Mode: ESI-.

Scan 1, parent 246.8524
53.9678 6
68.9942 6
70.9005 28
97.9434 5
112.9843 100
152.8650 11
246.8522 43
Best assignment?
Reads as inorganic or metal-containing ion. A better scan would help confirm this. Estimated probability 0.78. RT 26.5 min. Energy setting: 21.5.

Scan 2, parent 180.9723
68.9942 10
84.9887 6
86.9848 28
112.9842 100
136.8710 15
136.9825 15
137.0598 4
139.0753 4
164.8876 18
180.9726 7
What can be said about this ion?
Reads as inorganic or metal-containing ion. Estimated probability 0.80. RT 26.5 min. Energy setting: 21.5.

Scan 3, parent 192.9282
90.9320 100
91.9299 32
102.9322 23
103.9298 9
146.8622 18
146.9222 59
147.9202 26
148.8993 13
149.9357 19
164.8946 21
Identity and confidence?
Reads as inorganic or metal-containing ion. Estimated probability 0.80. RT 26.5 min. Energy setting: 21.5.

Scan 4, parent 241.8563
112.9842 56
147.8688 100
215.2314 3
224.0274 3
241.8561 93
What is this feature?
Reads as inorganic or metal-containing ion. A better scan would help confirm this. Estimated probability 0.78. RT 26.5 min. Energy setting: 21.5.

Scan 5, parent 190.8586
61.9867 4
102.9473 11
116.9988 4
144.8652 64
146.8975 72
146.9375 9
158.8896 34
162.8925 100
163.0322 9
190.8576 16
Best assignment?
Reads as inorganic or metal-containing ion. Estimated probability 0.80. The spectrum may be mixed. RT 26.5 min. Energy setting: 21.5.

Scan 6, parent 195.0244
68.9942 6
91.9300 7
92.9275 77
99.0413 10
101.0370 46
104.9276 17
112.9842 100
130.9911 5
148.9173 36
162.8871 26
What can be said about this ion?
Reads as inorganic or metal-containing ion. Estimated probability 0.80. The spectrum may be mixed. RT 26.5 min. Energy setting: 21.5.

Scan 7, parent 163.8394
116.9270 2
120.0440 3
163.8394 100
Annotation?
Reads as inorganic or metal-containing ion. A better scan would help confirm this. Estimated probability 0.78. RT 26.5 min. Energy setting: 21.5.

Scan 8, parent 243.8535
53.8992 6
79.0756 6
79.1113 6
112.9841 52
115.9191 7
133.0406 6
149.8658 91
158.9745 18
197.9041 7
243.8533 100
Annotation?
Reads as inorganic or metal-containing ion. Estimated probability 0.80. RT 26.5 min. Energy setting: 21.5.

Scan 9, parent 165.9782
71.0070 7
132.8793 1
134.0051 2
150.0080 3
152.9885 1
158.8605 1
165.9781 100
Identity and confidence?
Reads as inorganic or metal-containing ion. A better scan would help confirm this. Estimated probability 0.78. The spectrum may be mixed. RT 26.5 min. Energy setting: 21.5.

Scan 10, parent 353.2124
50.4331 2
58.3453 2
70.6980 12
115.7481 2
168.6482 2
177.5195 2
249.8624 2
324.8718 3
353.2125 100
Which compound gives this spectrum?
Best ion formula, uncertain: C23H29O3-. A better scan would help confirm this. RT 26.5 min. Energy setting: 21.5.

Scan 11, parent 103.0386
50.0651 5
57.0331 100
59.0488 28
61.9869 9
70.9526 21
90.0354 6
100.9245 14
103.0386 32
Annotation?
Mass differences fit CO2 to 59.0488, CH2O2 to 57.0331. RT 26.5 min. Energy setting: 21.5.

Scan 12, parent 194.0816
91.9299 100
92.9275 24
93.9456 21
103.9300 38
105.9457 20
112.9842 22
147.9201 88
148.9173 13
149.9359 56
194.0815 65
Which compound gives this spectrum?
Reads as inorganic or metal-containing ion. Estimated probability 0.80. The spectrum may be mixed. RT 26.5 min. Energy setting: 21.5.

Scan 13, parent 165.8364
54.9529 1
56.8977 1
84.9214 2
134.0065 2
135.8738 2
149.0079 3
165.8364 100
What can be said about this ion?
Reads as inorganic or metal-containing ion. Estimated probability 0.65. The spectrum may be mixed. RT 26.5 min. Energy setting: 21.5.

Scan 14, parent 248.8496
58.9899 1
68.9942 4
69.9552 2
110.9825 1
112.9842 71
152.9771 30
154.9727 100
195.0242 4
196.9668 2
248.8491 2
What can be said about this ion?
Reads as inorganic or metal-containing ion. Estimated probability 0.80. The spectrum may be mixed. RT 26.5 min. Energy setting: 21.5.

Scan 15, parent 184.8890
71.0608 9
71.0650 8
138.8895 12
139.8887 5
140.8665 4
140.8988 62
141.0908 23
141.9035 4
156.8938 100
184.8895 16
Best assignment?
Mass differences fit CO to 156.8938, CO2 to 140.8988. RT 26.5 min. Energy setting: 21.5.

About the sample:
Organism: Solanum lycopersicum
Instrument: Thermo Q Exactive Plus Orbitrap
Preparation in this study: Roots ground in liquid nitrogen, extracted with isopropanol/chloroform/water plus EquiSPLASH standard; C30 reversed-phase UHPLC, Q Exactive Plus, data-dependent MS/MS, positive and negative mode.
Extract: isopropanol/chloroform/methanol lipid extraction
Strain: Moneymaker
Method: C30 reversed phase, negative mode
Treatment: control (no waterlogging)
Material: roots
Study: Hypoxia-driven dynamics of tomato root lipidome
